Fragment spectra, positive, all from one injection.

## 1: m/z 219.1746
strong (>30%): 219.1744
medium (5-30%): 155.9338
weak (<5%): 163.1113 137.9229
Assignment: Best ion formula, uncertain: C15H23O+. A better scan would help confirm this. RT 165 s.

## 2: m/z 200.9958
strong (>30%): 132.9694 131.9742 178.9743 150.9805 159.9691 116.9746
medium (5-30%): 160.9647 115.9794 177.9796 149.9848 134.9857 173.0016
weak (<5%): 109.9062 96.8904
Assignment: Likely inorganic or metal-containing ion. RT 164 s.

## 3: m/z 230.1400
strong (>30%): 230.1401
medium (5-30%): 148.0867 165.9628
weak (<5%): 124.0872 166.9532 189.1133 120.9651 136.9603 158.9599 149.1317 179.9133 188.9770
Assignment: Best ion formula, uncertain: C12H16N5+. A better scan would help confirm this. RT 161 s.

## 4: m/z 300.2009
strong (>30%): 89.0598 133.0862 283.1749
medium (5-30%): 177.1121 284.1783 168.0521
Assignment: Likely Hexaethylene glycol, OCCOCCOCCOCCOCCOCCO (C12H26O7, [M+NH4]+). RT 181 s.
Chance of each structure for C12H26O7 [M+NH4]+: 0.71 Hexaethylene glycol, OCCOCCOCCOCCOCCOCCO; 0.29 something else
Assigned peaks: 283.1749 C12H27O7+ loss of NH3; 133.0862 C6H13O3+ from *CCOCCOCCO; 89.0598 C4H9O2+ from *CCOCCO

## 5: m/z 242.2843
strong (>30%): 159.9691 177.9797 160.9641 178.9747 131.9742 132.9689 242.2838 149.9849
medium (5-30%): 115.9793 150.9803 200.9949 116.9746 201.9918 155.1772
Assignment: Likely inorganic or metal-containing ion. RT 178 s.

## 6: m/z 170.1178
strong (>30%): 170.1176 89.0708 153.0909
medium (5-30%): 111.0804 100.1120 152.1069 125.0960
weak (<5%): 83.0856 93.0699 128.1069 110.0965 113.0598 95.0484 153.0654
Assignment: C9H16NO2+; most likely C9H15NO2 as [M+H]+. No structure assigned. RT 164 s.
Assigned peaks: 170.1176 C9H16NO2+ (precursor); 153.0909 C9H13O2+ loss of NH3; 152.1069 C9H14NO+ loss of H2O; 128.1069 C7H14NO+ loss of C2H2O; 125.0960 C8H13O+ loss of CH3NO; 113.0598 C6H9O2+ loss of C3H7N; 111.0804 C7H11O+ loss of C2H5NO; 110.0965 C7H12N+ loss of C2H4O2; 100.1120 C6H14N+ loss of C3H2O2; 95.0484 C6H7O+ loss of C3H9NO; 93.0699 C7H9+ loss of C2H7NO2; 83.0856 C6H11+ loss of C3H5NO2

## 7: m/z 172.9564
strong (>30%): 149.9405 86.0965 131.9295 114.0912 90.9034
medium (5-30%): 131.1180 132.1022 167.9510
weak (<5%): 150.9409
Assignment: Likely inorganic or metal-containing ion. RT 159 s.

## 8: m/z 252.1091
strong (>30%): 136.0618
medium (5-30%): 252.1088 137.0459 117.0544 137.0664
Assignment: Tentatively Deoxyadenosine, Nc1ncnc2c1ncn2C1CC(O)C(CO)O1 (C10H13N5O3, [M+H]+). RT 158 s.
Chance of each structure for C10H13N5O3 [M+H]+: 0.55 Deoxyadenosine, Nc1ncnc2c1ncn2C1CC(O)C(CO)O1; 0.05 5'-deoxyadenosine, CC1OC(n2cnc3c(N)ncnc32)C(O)C1O; 0.40 something else
Assigned peaks: 252.1088 C10H14N5O3+ (precursor); 137.0459 C5H5N4O+ loss of C5H9NO2; 136.0618 C5H6N5+ loss of C5H8O3; 117.0544 C5H9O3+ loss of C5H5N5

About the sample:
Organism or sample type: Homo sapiens
Mass spectrometer: Q Exactive
Study design: Sputum methanol extracts from cystic fibrosis patients treated with tobramycin were analysed by HILIC LC-MS/MS to detect tobramycin and its metabolites. Some patients had Aspergillus reads in oxygen experiments and others did not. Each patient has five replicate injections.
Treatment: tobramycin
Material: sputum
Extract: methanol, then water/methanol 4:1
Method: HILIC positive DDA Q Exactive
Clinical group: cystic fibrosis
Aspergillus reads: absent
Title: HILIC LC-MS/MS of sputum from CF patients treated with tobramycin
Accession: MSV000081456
